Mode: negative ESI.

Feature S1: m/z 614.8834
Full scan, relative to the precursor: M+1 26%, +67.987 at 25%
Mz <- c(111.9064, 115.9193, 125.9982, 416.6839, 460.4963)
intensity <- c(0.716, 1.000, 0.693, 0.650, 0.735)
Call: Likely inorganic or metal-containing ion. It comes off at 35 s. CE 30.

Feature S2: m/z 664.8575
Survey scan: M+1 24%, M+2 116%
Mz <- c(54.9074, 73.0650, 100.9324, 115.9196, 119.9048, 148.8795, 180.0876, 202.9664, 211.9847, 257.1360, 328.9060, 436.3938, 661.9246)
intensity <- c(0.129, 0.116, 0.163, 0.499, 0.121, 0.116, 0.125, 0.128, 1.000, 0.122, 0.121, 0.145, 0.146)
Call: Likely inorganic or metal-containing ion. It comes off at 33 s. CE 30.

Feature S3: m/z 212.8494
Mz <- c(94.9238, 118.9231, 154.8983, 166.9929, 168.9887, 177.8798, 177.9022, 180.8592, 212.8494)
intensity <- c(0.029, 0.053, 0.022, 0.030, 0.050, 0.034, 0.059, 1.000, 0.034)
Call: Likely inorganic or metal-containing ion. The spectrum may be mixed. It comes off at 50 s. CE 30.

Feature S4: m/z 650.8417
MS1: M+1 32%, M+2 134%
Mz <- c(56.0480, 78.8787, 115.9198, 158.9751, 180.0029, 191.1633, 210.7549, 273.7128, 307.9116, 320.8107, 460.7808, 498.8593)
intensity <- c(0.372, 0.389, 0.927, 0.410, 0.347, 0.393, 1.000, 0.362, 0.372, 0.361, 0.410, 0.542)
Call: Likely inorganic or metal-containing ion. It comes off at 45 s. CE 30.

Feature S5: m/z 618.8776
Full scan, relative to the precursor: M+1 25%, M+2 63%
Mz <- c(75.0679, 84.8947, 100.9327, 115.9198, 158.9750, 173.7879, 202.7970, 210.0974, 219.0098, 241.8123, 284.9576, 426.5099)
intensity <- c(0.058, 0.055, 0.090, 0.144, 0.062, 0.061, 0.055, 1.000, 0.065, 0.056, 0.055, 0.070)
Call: Likely inorganic or metal-containing ion. It comes off at 42 s. CE 30.

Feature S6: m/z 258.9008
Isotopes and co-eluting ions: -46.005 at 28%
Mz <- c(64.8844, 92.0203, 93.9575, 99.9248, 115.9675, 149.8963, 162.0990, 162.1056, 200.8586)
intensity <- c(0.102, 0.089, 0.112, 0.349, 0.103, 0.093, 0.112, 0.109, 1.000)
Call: Likely inorganic or metal-containing ion. It comes off at 40 s. CE 30.

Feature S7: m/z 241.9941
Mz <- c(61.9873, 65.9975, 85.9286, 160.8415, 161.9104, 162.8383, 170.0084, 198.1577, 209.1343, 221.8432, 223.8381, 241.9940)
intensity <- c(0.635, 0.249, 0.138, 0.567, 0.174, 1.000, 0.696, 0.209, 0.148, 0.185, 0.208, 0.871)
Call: Likely inorganic or metal-containing ion. The spectrum may be mixed. It comes off at 49 s. CE 30.

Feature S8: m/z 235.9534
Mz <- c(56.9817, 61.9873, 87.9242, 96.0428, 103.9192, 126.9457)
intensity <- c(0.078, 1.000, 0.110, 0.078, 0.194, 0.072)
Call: Likely inorganic or metal-containing ion. The spectrum may be mixed. It comes off at 45 s. CE 30.

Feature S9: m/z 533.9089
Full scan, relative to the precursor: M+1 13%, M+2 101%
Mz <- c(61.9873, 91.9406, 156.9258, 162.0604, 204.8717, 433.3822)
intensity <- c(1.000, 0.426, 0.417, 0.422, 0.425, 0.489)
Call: Likely inorganic or metal-containing ion. It comes off at 43 s. CE 30.

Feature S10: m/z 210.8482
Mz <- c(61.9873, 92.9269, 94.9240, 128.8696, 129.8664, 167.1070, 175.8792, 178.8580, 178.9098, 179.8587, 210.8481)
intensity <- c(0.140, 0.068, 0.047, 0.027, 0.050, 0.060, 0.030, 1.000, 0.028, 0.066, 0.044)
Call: Likely inorganic or metal-containing ion. The spectrum may be mixed. It comes off at 50 s. CE 30.

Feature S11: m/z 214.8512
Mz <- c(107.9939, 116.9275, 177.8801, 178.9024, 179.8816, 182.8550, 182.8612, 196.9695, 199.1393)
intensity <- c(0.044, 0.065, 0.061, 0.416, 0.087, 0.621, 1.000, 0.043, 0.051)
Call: Likely inorganic or metal-containing ion. The spectrum may be mixed. It comes off at 50 s. CE 30.

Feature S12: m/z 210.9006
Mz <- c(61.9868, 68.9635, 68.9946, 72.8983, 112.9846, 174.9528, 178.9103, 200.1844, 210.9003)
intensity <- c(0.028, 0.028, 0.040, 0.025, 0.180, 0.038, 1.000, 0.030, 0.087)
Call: Likely inorganic or metal-containing ion. It comes off at 40 s. CE 30.

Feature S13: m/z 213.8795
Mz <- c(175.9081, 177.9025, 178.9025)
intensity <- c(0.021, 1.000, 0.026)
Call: Likely inorganic or metal-containing ion. It comes off at 47 s. CE 30.

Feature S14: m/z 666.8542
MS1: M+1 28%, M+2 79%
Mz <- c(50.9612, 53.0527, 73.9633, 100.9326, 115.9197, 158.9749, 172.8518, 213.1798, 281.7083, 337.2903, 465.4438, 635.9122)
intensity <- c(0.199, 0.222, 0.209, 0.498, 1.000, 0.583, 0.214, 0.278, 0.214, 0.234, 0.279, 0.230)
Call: Likely inorganic or metal-containing ion. It comes off at 33 s. CE 30.

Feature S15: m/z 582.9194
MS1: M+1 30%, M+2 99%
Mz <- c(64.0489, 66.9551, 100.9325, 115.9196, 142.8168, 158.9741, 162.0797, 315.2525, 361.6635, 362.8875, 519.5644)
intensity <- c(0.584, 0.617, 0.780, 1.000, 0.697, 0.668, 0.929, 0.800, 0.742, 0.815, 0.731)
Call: Likely inorganic or metal-containing ion. It comes off at 33 s. CE 30.

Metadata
Instrument: Thermo Q Exactive HF-X Orbitrap
Run type: pooled QC
Method: reversed phase C30, polarity switching
Sample metadata: sec fraction: QC Pool; material: Blood (plasma); sample source: Plasma VLDL Fraction; chromatography: Reversed phase; Thermo Accucore C30 (150 x 2.1 mm, 2.6 µm)
Title: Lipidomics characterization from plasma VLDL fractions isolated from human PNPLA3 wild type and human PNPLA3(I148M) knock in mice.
